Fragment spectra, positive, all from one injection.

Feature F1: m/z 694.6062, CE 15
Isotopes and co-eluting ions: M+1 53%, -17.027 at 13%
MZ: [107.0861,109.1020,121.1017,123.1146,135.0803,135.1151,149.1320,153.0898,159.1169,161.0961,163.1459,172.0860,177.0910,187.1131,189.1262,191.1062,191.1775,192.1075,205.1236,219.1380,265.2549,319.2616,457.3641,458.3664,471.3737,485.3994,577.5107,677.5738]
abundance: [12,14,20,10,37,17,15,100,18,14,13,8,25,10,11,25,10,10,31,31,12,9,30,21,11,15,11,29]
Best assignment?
Ion formula C46H80NO3+; adduct and structure open. tR 774 s.
Assigned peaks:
  485.3994 C32H53O3+
  471.3737 C30H49NO3+•
  458.3664 C29H48NO3+
  319.2616 C21H35O2+
  265.2549 C18H33O+
  219.1380 C14H19O2+
  205.1236 C13H17O2+
  191.1062 C12H15O2+
  187.1131 C13H15O+
  177.0910 C11H13O2+
  161.0961 C11H13O+
  159.1169 C12H15+
  149.1320 C11H17+
  135.0803 C9H11O+
  121.1017 C9H13+
  109.1020 C8H13+
  107.0861 C8H11+

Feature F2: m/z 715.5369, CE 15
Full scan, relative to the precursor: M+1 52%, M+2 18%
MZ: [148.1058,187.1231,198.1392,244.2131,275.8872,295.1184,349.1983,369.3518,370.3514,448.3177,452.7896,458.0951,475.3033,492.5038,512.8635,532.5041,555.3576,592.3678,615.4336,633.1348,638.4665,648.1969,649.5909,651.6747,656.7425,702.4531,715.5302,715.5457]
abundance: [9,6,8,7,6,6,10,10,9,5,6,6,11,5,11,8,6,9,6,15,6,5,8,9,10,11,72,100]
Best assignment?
Best ion formula, uncertain: C46H76KO3+. Another ion of the same compound would help confirm this. tR 775 s.

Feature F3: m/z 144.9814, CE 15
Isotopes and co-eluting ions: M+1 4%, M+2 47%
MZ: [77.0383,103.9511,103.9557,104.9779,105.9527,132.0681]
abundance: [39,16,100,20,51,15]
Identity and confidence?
Best ion formula, uncertain: C2H7ClO3P+. Much of the strong signal is not assigned to this ion. tR 775 s.

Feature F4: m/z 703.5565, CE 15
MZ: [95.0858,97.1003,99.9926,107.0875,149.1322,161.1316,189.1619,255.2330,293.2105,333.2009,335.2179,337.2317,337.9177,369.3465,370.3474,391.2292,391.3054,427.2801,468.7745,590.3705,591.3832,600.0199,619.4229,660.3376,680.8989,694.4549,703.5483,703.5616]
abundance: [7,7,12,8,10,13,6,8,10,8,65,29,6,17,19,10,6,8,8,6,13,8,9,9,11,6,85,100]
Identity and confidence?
No formula scored well. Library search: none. The spectrum may be mixed. tR 777 s.

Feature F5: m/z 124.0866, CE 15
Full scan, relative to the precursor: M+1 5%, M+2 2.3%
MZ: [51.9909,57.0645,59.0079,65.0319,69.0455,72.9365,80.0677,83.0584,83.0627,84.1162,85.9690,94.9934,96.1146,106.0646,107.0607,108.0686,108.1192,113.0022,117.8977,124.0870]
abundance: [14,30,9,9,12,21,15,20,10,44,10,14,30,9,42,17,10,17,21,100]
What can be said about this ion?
Ion formula C6H10N3+; adduct and structure open. A better scan would help confirm this. Much of the strong signal is not assigned to this ion. tR 778 s.

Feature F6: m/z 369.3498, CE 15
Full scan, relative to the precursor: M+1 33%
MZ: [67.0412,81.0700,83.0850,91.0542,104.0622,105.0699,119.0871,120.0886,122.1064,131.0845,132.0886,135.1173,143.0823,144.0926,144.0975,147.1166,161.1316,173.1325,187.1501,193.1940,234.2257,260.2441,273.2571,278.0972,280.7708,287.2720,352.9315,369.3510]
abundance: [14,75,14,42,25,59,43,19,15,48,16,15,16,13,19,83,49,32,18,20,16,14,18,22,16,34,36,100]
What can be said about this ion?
Best ion formula, uncertain: C27H45+. tR 780 s.
Structure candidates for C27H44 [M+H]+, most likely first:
  5% CC(C)CCCC(C)C1CCC2C3C=CC4=CCCCC4(C)C3CCC12C
  4% Cholesta-3,5-diene, CC(C)CCCC(C)C1CCC2C3CC=C4C=CCCC4(C)C3CCC12C
  4% CC(C)CCCC(C)C1CCC2C3C=CC45CC4CCC5(C)C3CCC12C
  87% not listed
Assigned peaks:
  369.3510 C27H45+ (precursor)
  287.2720 C21H35+ loss of C6H10
  273.2571 C20H33+ loss of C7H12
  193.1940 C14H25+
  173.1325 C13H17+
  161.1316 C12H17+
  147.1166 C11H15+
  144.0926 C11H12+•
  135.1173 C10H15+
  105.0699 C8H9+
  104.0622 C8H8+•
  91.0542 C7H7+
  83.0850 C6H11+
  81.0700 C6H9+

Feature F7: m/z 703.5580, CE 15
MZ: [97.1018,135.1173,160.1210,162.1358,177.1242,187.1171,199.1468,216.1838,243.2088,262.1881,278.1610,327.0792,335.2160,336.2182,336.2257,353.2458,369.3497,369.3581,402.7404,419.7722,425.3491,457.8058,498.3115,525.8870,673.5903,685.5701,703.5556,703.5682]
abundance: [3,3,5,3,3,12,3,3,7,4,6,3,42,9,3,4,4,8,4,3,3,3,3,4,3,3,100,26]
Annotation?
No formula scored well. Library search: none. The spectrum may be mixed. tR 785 s.

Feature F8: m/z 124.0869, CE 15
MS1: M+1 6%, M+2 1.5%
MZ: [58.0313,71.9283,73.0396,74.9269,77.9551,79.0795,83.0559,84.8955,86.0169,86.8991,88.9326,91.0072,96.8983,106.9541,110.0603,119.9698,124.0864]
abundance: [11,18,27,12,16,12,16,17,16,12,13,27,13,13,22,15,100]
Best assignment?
Ion formula C6H10N3+; adduct and structure open. A better scan would help confirm this. Much of the strong signal is not assigned to this ion. tR 786 s.

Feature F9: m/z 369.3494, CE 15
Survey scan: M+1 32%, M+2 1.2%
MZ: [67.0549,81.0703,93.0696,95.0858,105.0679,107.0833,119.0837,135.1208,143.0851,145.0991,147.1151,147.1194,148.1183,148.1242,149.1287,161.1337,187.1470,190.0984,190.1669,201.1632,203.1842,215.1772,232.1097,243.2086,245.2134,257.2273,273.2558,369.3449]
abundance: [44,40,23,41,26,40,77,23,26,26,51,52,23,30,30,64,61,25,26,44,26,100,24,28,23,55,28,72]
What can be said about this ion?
No formula scored well. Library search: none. tR 788 s.

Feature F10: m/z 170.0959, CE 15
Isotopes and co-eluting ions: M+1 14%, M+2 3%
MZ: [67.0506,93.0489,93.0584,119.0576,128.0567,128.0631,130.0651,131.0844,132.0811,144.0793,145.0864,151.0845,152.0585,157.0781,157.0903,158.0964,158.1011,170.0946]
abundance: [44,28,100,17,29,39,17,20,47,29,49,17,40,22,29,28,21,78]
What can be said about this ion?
No formula scored well. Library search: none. tR 788 s.

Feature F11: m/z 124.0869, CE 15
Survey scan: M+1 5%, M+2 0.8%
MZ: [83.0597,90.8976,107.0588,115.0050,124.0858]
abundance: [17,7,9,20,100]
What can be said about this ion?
Best ion formula, uncertain: C6H10N3+. tR 795 s.

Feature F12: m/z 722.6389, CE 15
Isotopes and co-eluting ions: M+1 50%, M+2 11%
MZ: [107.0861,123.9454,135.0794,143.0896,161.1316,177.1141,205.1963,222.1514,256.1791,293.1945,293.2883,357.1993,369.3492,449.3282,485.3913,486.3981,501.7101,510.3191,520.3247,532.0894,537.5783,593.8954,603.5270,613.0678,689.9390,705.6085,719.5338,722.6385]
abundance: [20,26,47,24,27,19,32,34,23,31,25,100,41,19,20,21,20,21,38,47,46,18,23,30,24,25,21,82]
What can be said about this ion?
No formula scored well. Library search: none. tR 796 s.

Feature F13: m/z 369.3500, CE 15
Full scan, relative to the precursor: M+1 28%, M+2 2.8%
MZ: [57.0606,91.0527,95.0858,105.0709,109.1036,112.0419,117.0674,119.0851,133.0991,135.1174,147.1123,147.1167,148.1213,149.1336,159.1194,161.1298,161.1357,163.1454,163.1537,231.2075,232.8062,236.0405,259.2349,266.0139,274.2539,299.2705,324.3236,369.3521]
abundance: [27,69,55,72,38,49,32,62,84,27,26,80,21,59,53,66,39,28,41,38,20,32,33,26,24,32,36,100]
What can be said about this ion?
No formula scored well. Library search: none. tR 797 s.

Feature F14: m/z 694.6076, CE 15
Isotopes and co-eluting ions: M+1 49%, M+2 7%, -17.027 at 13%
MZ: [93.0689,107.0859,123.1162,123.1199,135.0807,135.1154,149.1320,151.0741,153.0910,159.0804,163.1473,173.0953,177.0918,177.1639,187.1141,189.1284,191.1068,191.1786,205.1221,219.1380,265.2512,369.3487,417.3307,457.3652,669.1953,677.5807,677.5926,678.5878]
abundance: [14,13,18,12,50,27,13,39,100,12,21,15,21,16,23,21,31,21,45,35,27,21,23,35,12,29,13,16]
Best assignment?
Ion C46H80NO3+, likely [M+NH4]+ of C46H76O3; structure open. Likely class: Prenol lipids. tR 799 s.
Structure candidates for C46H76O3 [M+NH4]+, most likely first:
  11% CCCCCCCCCCCCCCCCCC(=O)Oc1cc2c(c(C)c1C)OC(C)(CCC=C(C)CCC=C(C)CCC=C(C)C)CC2 (in silico)
  89% not listed
Assigned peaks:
  678.5878 C45H76NO3+ loss of CH4
  677.5926 C46H77O3+ loss of NH3
  457.3652 C30H49O3+
  265.2512 C18H33O+
  219.1380 C14H19O2+
  205.1221 C13H17O2+
  191.1786 C14H23+
  191.1068 C12H15O2+
  189.1284 C13H17O+
  177.1639 C13H21+
  177.0918 C11H13O2+
  173.0953 C12H13O+
  163.1473 C12H19+
  159.0804 C11H11O+
  153.0910 C9H13O2+
  149.1320 C11H17+
  135.0807 C9H11O+
  123.1162 C9H15+
  107.0859 C8H11+
  93.0689 C7H9+

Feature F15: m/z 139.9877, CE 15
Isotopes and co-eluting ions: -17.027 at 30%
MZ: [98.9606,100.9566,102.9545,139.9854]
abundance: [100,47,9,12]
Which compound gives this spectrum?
Likely inorganic or metal-containing ion. A better scan would help confirm this. tR 819 s.

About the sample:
Acquired on: Waters SYNAPT G2-S
